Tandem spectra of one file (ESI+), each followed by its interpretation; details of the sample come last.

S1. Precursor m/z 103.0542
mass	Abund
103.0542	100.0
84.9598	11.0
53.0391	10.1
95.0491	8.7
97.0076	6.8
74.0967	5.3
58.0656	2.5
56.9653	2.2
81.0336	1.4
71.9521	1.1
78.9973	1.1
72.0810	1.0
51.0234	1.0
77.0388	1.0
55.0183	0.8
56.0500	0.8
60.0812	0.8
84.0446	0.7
Composition C8H7+; not identified further. This scan alone may not settle the call. tR 31 s.

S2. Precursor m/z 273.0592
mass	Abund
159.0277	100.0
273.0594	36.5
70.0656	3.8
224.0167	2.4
Tentative composition C10H10N4NaO4+. Another ion of the same compound would help confirm this. tR 31 s.

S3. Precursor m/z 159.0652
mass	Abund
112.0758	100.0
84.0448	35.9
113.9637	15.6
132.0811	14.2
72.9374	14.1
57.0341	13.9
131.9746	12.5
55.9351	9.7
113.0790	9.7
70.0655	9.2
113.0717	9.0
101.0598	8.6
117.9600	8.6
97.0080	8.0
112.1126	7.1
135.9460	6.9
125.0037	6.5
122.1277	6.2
Tentative composition C7H11O4+. Another ion of the same compound would help confirm this. tR 32 s.

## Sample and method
Organism: Rattus
Acquired on: Q Exactive
Preparation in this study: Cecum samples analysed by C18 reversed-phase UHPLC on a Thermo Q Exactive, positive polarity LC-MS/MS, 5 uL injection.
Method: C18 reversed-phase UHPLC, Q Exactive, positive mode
Material: cecum
Project: SEED - Rat Cecum
Keywords: SEED, CMI, rat, cecum
